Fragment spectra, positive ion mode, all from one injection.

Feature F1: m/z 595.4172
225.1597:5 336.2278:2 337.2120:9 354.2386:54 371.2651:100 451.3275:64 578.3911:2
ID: Not annotated. Observed at 33.1 min.

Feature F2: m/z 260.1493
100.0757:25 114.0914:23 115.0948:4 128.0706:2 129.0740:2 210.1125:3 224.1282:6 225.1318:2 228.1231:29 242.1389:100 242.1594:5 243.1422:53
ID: Ion C12H22NO5+, likely [M+H]+ of C12H21NO5; structure open. Observed at 29.8 min.
Assigned peaks: 100.0757 C5H10NO+; 114.0914 C6H12NO+; 224.1282 C12H18NO3+ (loss of 2 H2O); 228.1231 C11H18NO4+ (loss of CH4O); 242.1389 C12H20NO4+ (loss of H2O)

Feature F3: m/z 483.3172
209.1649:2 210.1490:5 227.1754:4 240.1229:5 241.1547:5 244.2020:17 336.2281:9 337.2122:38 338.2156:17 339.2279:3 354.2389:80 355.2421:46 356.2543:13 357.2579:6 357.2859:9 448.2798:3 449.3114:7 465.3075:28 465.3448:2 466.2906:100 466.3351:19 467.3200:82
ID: Ion C24H43N4O6+, likely [M+H]+ of C24H42N4O6; structure open. Likely class: Carboxylic acids and derivatives. Observed at 32.4 min.
Assigned peaks: 210.1490 C12H20NO2+; 227.1754 C12H23N2O2+; 240.1229 C12H18NO4+; 241.1547 C12H21N2O3+; 244.2020 C12H26N3O2+; 336.2281 C18H30N3O3+; 337.2122 C18H29N2O4+; 354.2389 C18H32N3O4+; 356.2543 C18H34N3O4+; 357.2859 C18H37N4O3+; 465.3075 C24H41N4O5+ (loss of H2O); 466.2906 C24H40N3O6+ (loss of NH3)

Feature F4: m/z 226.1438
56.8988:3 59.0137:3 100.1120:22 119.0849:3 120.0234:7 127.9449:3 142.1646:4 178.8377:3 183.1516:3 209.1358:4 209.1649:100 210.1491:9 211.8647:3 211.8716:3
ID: Tentative composition C12H20NO3+. Another ion of the same compound would help confirm this. Some main peaks are unassigned, so the spectrum may be mixed. Observed at 30.4 min.

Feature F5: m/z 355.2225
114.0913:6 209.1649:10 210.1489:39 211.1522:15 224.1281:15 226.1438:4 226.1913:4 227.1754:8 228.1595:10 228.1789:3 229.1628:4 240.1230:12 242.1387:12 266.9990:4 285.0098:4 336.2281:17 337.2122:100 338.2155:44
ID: Tentative composition C18H31N2O5+. Observed at 30.5 min.
Assigned peaks: 114.0913 C6H12NO+; 209.1649 C12H21N2O+; 210.1489 C12H20NO2+; 224.1281 C12H18NO3+; 226.1438 C12H20NO3+; 227.1754 C12H23N2O2+; 228.1595 C12H22NO3+; 240.1230 C12H18NO4+; 242.1387 C12H20NO4+; 337.2122 C18H29N2O4+ (loss of H2O)

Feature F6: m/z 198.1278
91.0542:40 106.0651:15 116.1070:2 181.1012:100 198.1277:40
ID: Tentatively Dibenzylamine, c1ccc(CNCc2ccccc2)cc1 or a related isomer (C14H15N, [M+H]+). Likely class: Benzene and substituted derivatives. Observed at 34.0 min.
Candidates for C14H15N [M+H]+, with the chance of each: Dibenzylamine, c1ccc(CNCc2ccccc2)cc1 (40%); not listed (60%)
Assigned peaks: 91.0542 C7H7+; 106.0651 C7H8N+ (loss of C7H8); 181.1012 C14H13+ (loss of NH3); 198.1277 C14H16N+ precursor

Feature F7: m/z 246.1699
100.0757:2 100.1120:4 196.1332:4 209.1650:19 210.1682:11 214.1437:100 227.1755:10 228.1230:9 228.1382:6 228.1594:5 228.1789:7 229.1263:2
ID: Tentative composition C12H24NO4+. Observed at 29.5 min.
Assigned peaks: 100.1120 C6H14N+; 214.1437 C11H20NO3+ (loss of CH4O); 228.1594 C12H22NO3+ (loss of H2O)

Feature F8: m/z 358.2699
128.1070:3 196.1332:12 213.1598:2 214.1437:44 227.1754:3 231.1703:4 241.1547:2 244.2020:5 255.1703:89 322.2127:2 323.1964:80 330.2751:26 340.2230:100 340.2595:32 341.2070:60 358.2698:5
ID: Tentative composition C18H36N3O4+. Some main peaks are unassigned, so the spectrum may be mixed. Observed at 30.4 min.

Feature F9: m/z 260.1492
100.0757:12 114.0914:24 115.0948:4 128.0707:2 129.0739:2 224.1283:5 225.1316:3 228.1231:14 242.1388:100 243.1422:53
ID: Ion C12H22NO5+, likely [M+H]+ of C12H21NO5; structure open. Observed at 30.4 min.
Assigned peaks: 100.0757 C5H10NO+; 114.0914 C6H12NO+; 224.1283 C12H18NO3+ (loss of 2 H2O); 228.1231 C11H18NO4+ (loss of CH4O); 242.1388 C12H20NO4+ (loss of H2O)

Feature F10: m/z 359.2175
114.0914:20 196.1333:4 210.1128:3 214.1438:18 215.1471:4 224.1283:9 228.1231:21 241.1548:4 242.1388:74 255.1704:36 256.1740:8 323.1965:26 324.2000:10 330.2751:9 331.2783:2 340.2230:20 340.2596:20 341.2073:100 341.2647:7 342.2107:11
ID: Mass differences fit H2O to 341.2073, 2 H2O to 323.1965. Candidate ion formulas, none certain: C17H31N2O6+ (65% of fragment height). If right, neutral C17H30N2O6, [M+H]+. Assuming C17H31N2O6+: assigned ions: 341.2073 C17H29N2O5+, 323.1965 C17H27N2O4+, 255.1704 C13H23N2O3+, 242.1388 C12H20NO4+, 228.1231 C11H18NO4+, 224.1283 C12H18NO3+, 214.1438 C11H20NO3+, 196.1333 C11H18NO2+, 114.0914 C6H12NO+. Observed at 29.9 min.

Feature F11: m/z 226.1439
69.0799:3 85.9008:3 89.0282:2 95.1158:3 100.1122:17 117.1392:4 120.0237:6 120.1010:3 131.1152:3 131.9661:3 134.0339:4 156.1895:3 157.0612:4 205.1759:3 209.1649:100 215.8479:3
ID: Tentative composition C12H20NO3+. Another ion of the same compound would help confirm this. Some main peaks are unassigned, so the spectrum may be mixed. Observed at 31.0 min.

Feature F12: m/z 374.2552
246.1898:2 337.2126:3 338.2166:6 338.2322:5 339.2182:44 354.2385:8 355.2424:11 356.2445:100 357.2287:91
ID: The ion is C18H34N3O5+. What was isolated is the M+2 isotope of that ion. Observed at 29.6 min.

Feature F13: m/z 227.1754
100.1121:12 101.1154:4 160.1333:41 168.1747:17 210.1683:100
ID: Tentative composition C12H23N2O2+. This spectrum alone may not be enough to confirm it. Some main peaks are unassigned, so the spectrum may be mixed. Observed at 31.2 min.

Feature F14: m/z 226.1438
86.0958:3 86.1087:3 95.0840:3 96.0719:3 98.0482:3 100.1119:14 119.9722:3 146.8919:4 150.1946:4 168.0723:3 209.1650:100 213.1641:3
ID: Tentative composition C12H20NO3+. Some main peaks are unassigned, so the spectrum may be mixed. Observed at 33.5 min.

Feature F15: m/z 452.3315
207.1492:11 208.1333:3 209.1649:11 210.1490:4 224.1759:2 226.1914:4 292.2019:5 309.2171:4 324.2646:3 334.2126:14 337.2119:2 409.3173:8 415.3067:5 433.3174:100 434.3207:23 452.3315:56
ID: Ion C24H43N4O4+, likely [M+H]+ of C24H42N4O4; structure open. What was isolated is the M+1 isotope of that ion. Observed at 33.7 min.

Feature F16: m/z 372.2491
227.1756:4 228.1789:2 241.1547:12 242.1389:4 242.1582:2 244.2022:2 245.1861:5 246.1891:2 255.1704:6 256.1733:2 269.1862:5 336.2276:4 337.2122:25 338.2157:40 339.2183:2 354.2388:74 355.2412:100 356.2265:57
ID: The ion is C18H34N3O5+. A better scan would help confirm this. Some main peaks are unassigned, so the spectrum may be mixed. Observed at 32.0 min.

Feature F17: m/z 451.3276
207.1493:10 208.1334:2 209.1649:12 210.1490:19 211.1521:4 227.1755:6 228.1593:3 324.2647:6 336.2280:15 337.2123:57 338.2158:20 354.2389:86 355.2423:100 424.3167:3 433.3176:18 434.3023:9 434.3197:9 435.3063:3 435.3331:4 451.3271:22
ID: Tentative composition C24H43N4O4+. Observed at 31.9 min.
Candidates for C24H42N4O4 [M+H]+, with the chance of each: O=C1CCCCC(=O)NCCCCCCNC(=O)CCCCC(=O)NCCCCC=CN1 (in silico) (11%); not listed (89%)
Assigned peaks: 207.1493 C12H19N2O+; 209.1649 C12H21N2O+; 210.1490 C12H20NO2+; 227.1755 C12H23N2O2+; 324.2647 C18H34N3O2+; 336.2280 C18H30N3O3+; 337.2123 C18H29N2O4+; 354.2389 C18H32N3O4+ (loss of C6H11N); 433.3176 C24H41N4O3+ (loss of H2O); 434.3023 C24H40N3O4+ (loss of NH3); 451.3271 C24H43N4O4+ precursor

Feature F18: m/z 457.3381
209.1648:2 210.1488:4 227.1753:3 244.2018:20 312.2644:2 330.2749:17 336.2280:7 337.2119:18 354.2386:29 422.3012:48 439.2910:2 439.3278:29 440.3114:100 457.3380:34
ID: Ion C23H45N4O5+, likely [M+H]+ of C23H44N4O5; structure open. Observed at 32.7 min.
Assigned peaks: 210.1488 C12H20NO2+; 244.2018 C12H26N3O2+; 330.2749 C17H36N3O3+; 354.2386 C18H32N3O4+; 422.3012 C23H40N3O4+ (loss of H2O + NH3); 439.3278 C23H43N4O4+ (loss of H2O); 440.3114 C23H42N3O5+ (loss of NH3); 457.3380 C23H45N4O5+ precursor

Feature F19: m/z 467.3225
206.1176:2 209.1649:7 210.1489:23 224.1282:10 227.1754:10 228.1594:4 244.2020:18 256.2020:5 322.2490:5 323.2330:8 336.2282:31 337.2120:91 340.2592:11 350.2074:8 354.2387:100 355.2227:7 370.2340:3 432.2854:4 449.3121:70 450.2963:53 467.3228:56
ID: Ion C24H43N4O5+, likely [M+H]+ of C24H42N4O5; structure open. Observed at 33.0 min.
Assigned peaks: 209.1649 C12H21N2O+; 210.1489 C12H20NO2+; 224.1282 C12H18NO3+; 227.1754 C12H23N2O2+; 244.2020 C12H26N3O2+; 256.2020 C13H26N3O2+; 322.2490 C18H32N3O2+; 323.2330 C18H31N2O3+; 336.2282 C18H30N3O3+; 337.2120 C18H29N2O4+; 340.2592 C18H34N3O3+; 350.2074 C18H28N3O4+; 354.2387 C18H32N3O4+; 355.2227 C18H31N2O5+; 432.2854 C24H38N3O4+ (loss of H2O + NH3); 449.3121 C24H41N4O4+ (loss of H2O); 450.2963 C24H40N3O5+ (loss of NH3); 467.3228 C24H43N4O5+ precursor

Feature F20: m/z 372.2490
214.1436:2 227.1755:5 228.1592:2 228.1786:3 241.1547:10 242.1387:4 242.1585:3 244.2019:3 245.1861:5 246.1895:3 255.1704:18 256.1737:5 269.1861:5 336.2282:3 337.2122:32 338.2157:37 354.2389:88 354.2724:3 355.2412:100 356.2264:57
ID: Ion C18H34N3O5+, likely [M+H]+ of C18H33N3O5; structure open. Some main peaks are unassigned, so the spectrum may be mixed. Observed at 31.3 min.

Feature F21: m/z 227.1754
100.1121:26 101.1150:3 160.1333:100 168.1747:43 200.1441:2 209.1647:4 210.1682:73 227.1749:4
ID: Tentative composition C12H23N2O2+. This spectrum alone may not be enough to confirm it. Observed at 31.7 min.
Candidates for C12H22N2O2 [M+H]+, with the chance of each: 1,8-diazacyclotetradecane-2,7-dione, O=C1CCCCC(=O)NCCCCCCN1 (31%); not listed (69%)
Assigned peaks: 100.1121 C6H14N+; 160.1333 C8H18NO2+ (loss of C4H5N); 168.1747 C11H22N+ (loss of CHNO2); 227.1749 C12H23N2O2+ precursor

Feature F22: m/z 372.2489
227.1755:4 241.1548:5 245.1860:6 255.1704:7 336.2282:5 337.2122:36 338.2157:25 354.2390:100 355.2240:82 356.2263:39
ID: Ion C18H34N3O5+, likely [M+H]+ of C18H33N3O5; structure open. Observed at 30.1 min.
Assigned peaks: 227.1755 C12H23N2O2+; 241.1548 C12H21N2O3+; 245.1860 C12H25N2O3+; 255.1704 C13H23N2O3+; 336.2282 C18H30N3O3+ (loss of 2 H2O); 337.2122 C18H29N2O4+ (loss of H2O + NH3); 354.2390 C18H32N3O4+ (loss of H2O); 355.2240 C18H31N2O5+ (loss of NH3)

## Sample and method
Source given for the study: environmental samples
Mass spectrometer: LTQ Orbitrap Velos Pro
Setting: East Elk stream
Time: day 0
Health: hydraulic fracturing unimpacted
Microcosm type: abiotic
Treatment: DBNPA biocide
Material: stream water
Data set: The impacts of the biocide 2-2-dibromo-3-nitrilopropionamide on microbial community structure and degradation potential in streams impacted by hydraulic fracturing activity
